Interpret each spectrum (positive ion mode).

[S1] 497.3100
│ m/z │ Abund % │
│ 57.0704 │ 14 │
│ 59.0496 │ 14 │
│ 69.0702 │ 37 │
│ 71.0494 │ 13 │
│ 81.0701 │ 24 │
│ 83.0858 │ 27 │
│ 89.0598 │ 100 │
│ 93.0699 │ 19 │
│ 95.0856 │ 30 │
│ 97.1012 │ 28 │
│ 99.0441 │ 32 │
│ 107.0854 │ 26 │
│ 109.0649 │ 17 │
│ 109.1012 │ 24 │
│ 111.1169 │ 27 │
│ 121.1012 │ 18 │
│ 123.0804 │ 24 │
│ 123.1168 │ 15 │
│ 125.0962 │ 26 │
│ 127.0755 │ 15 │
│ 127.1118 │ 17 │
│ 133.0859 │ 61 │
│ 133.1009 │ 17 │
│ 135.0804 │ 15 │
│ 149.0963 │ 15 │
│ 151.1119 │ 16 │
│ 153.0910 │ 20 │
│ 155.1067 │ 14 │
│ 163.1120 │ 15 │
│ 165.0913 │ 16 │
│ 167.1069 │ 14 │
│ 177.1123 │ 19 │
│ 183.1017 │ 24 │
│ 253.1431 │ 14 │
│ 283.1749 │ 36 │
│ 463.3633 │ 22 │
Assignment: Best ion formula, uncertain: C27H45O8+. Estimated probability 0.57. tR 3.6 min.

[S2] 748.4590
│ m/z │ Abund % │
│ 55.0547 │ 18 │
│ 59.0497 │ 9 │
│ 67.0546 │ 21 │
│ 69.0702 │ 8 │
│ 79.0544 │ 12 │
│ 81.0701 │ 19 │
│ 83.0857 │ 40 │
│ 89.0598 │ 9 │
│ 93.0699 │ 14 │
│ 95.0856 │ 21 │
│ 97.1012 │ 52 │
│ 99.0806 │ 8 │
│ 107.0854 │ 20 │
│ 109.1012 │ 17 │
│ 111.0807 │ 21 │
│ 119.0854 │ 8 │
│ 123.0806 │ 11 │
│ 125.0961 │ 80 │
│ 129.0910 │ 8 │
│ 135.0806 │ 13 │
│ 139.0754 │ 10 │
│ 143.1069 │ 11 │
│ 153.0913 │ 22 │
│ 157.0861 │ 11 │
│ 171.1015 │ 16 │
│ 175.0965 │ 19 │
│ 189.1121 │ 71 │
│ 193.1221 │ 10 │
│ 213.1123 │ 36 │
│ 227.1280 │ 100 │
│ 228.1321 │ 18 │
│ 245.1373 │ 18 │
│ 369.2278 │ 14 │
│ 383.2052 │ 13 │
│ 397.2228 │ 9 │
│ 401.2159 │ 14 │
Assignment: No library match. Ranked ion formulas (unconfirmed): C48H62NO6+, score 0.08. Small ions: 97.1012 C7H13+, 95.0856 C7H11+, 83.0857 C6H11+. tR 4.0 min.

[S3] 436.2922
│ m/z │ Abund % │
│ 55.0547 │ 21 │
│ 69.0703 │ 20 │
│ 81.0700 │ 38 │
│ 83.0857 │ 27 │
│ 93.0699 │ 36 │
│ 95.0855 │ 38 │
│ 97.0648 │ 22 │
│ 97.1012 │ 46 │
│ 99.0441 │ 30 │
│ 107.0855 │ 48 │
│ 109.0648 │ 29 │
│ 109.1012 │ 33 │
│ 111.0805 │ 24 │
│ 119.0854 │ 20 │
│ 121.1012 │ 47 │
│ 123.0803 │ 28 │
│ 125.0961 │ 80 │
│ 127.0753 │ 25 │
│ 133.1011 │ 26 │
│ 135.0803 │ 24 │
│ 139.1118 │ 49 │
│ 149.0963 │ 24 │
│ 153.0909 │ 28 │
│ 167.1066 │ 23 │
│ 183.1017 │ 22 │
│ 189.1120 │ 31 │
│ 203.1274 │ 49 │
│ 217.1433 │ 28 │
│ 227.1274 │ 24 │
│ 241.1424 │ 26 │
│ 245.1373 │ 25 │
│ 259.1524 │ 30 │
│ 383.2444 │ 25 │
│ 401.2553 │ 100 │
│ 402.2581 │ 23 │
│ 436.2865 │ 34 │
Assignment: Best ion formula, uncertain: C21H42NO8+. tR 3.1 min.

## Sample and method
Organism: Homo sapiens
MS platform: Q Exactive
Study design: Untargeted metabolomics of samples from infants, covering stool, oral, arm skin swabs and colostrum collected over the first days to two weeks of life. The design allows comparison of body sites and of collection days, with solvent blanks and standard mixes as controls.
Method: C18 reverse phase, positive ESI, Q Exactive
Extract: ethanol-water (9:1)
Time: day 6
Material: arm skin swab
Keywords: SEED, untargeted metabolomics, fecal
